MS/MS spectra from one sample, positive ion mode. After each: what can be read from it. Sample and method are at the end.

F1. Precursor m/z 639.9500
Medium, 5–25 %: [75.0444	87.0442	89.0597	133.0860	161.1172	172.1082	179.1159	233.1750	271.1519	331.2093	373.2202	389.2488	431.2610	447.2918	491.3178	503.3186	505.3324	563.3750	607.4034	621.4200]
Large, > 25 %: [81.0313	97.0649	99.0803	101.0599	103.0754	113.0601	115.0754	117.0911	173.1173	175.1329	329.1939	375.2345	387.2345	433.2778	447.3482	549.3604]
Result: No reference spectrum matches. No formula scored well. Low-mass fragments fit 173.1173 C9H17O3+, 117.0911 C6H13O2+, 115.0754 C6H11O2+, 113.0601 C6H9O2+, 103.0754 C5H11O2+, 101.0599 C5H9O2+, 99.0803 C6H11O+, 97.0649 C6H9O+. Eluted at 10.7 min.

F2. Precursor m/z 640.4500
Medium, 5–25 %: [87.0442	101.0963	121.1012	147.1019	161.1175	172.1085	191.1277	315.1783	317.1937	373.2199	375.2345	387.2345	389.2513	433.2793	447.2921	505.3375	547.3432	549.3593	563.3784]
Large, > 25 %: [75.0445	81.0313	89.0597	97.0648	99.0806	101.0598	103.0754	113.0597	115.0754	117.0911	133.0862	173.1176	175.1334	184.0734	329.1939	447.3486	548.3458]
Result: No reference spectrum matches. No formula scored well. Low-mass fragments fit 173.1176 C9H17O3+, 133.0862 C6H13O3+, 117.0911 C6H13O2+, 115.0754 C6H11O2+, 103.0754 C5H11O2+, 101.0598 C5H9O2+, 99.0806 C6H11O+, 89.0597 C4H9O2+. Eluted at 10.7 min.

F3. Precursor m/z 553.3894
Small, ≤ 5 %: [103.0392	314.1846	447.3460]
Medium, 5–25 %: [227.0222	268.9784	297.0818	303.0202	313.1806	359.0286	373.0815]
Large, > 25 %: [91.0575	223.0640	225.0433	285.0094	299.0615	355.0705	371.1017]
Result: Reads as siloxane background ion. Eluted at 11.2 min.

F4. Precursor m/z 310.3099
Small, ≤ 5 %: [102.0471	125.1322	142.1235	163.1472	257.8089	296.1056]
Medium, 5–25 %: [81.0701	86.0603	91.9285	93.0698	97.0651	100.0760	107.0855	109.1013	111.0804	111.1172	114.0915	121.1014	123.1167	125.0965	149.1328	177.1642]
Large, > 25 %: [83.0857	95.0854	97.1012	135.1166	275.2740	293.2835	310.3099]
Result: Fragments: 293.2835 C20H37O+, 275.2740 C20H35+, 135.1166 C10H15+, 97.1012 C7H13+, 95.0854 C7H11+, 83.0857 C6H11+. Likely formula C20H39NO ([M+H]+, ion C20H40NO+). Eluted at 11.7 min.

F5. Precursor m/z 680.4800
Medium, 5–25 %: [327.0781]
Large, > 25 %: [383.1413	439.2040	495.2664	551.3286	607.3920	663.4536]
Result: Fragment formulas: 663.4536 C42H64O4P+, 607.3920 C38H56O4P+, 551.3286 C34H48O4P+, 495.2664 C30H40O4P+, 439.2040 C26H32O4P+, 383.1413 C22H24O4P+. [M+NH4]+ of C42H63O4P, probably Tris(2,4-di-tert-butylphenyl)phosphate, CC(C)(C)c1ccc(OP(=O)(Oc2ccc(C(C)(C)C)cc2C(C)(C)C)Oc2ccc(C(C)(C)C)cc2C(C)(C)C)c(C(C)(C)C)c1. Eluted at 11.2 min.
Ranked candidates for C42H63O4P [M+NH4]+: Tris(2,4-di-tert-butylphenyl)phosphate, CC(C)(C)c1ccc(OP(=O)(Oc2ccc(C(C)(C)C)cc2C(C)(C)C)Oc2ccc(C(C)(C)C)cc2C(C)(C)C)c(C(C)(C)C)c1 0.84 | something else 0.16

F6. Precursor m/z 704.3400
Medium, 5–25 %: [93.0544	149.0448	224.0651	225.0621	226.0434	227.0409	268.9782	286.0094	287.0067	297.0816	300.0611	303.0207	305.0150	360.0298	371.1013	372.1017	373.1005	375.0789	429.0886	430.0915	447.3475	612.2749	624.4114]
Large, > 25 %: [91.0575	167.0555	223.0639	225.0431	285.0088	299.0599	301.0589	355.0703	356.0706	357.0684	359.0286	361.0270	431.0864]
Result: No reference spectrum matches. No formula scored well. Low-mass fragments fit 149.0448 C5H9O5+, 93.0544 C3H9O3+. Eluted at 12.0 min.

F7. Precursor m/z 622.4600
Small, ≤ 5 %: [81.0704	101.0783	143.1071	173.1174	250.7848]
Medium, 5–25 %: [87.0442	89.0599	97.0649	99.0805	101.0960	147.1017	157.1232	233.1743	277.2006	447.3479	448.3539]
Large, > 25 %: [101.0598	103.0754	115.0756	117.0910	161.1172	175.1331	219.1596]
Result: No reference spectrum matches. Candidate ion formulas, none certain: C36H65NO5P+, score 0.17. Low-mass fragments fit 161.1172 C8H17O3+, 117.0910 C6H13O2+, 115.0756 C6H11O2+, 103.0754 C5H11O2+, 101.0598 C5H9O2+, 99.0805 C6H11O+, 89.0599 C4H9O2+, 87.0442 C4H7O2+. Eluted at 11.0 min.

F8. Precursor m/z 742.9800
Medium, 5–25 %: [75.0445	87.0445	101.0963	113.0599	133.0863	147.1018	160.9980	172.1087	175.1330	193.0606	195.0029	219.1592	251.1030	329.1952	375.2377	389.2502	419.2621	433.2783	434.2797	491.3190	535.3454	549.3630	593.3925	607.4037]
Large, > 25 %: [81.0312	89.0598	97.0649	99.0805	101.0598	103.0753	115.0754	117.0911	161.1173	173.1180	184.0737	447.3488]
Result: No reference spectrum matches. No formula scored well. Low-mass fragments fit 173.1180 C9H17O3+, 161.1173 C8H17O3+, 117.0911 C6H13O2+, 115.0754 C6H11O2+, 103.0753 C5H11O2+, 101.0598 C5H9O2+, 99.0805 C6H11O+, 89.0598 C4H9O2+. Eluted at 10.8 min.

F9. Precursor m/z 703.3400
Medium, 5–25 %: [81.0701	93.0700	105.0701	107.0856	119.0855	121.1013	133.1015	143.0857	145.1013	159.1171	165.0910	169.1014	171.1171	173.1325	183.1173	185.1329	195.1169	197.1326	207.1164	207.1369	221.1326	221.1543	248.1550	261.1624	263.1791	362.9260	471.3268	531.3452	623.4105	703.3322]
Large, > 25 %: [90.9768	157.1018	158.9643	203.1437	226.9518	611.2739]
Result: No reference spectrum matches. No formula scored well. Low-mass fragments fit 173.1325 C13H17+, 171.1171 C13H15+, 157.1018 C12H13+, 145.1013 C11H13+, 121.1013 C9H13+, 119.0855 C9H11+, 105.0701 C8H9+, 93.0700 C7H9+. Eluted at 11.9 min.

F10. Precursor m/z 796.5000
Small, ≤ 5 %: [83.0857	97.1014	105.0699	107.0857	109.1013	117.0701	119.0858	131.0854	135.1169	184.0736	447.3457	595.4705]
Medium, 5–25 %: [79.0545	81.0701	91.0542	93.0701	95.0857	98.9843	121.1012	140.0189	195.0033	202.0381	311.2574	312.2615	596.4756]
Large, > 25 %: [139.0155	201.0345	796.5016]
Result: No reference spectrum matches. No formula scored well. Low-mass fragments fit 121.1012 C9H13+, 95.0857 C7H11+, 93.0701 C7H9+, 91.0542 C7H7+, 81.0701 C6H9+, 79.0545 C6H7+. Eluted at 10.9 min.

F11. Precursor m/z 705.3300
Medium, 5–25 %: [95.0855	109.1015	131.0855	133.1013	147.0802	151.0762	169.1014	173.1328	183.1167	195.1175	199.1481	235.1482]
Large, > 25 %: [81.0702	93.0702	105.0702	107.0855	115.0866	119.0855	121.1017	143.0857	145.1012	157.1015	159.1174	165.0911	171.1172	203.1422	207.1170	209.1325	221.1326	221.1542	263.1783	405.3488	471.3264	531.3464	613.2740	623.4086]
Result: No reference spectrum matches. No formula scored well. Low-mass fragments fit 159.1174 C12H15+, 157.1015 C12H13+, 145.1012 C11H13+, 143.0857 C11H11+, 121.1017 C9H13+, 119.0855 C9H11+, 115.0866 C5H11N2O+, 105.0702 C8H9+. Eluted at 11.9 min.

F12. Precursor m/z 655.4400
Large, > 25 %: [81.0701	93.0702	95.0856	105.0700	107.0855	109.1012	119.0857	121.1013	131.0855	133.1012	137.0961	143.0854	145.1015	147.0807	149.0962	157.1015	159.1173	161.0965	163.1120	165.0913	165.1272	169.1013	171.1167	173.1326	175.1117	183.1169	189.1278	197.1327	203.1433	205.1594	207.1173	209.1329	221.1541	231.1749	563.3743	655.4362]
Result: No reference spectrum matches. Candidate ion formulas, none certain: C36H63O10+, score 0.22. Low-mass fragments fit 173.1326 C13H17+, 165.0913 C10H13O2+, 163.1120 C11H15O+, 157.1015 C12H13+, 149.0962 C10H13O+, 133.1012 C10H13+, 119.0857 C9H11+, 109.1012 C8H13+. Eluted at 10.9 min.

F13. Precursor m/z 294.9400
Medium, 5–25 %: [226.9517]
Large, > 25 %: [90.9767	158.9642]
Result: Reads as inorganic or metal-containing ion. Eluted at 11.8 min.

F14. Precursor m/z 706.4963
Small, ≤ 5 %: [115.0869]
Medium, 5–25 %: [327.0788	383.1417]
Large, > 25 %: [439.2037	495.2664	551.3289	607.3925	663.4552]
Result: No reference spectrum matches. Candidate ion formulas, none certain: C44H69NO4P+, score 0.14. Eluted at 11.1 min.

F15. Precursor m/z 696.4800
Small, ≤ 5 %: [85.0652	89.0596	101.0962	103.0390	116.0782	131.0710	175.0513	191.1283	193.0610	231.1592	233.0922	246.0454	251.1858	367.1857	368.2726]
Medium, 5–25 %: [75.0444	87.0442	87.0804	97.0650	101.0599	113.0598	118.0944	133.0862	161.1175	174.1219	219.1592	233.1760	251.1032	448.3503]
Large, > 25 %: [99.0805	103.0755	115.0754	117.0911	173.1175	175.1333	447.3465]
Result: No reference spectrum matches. Candidate ion formulas, none certain: C37H66N3O9+, score 0.61. Top candidate: [M+H]+ of C37H65N3O9. If C37H66N3O9+: fragments: 175.1333 C9H19O3+, 173.1175 C9H17O3+, 117.0911 C6H13O2+, 115.0754 C6H11O2+, 103.0755 C5H11O2+, 99.0805 C6H11O+. Eluted at 11.0 min.

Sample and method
Source: Pseudo-nitzschia subpacifica
MS platform: Q-Exactive
Preparation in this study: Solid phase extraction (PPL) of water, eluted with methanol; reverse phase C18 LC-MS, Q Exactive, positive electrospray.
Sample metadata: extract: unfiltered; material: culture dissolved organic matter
Project: Pseudonitzschia Metabolomes
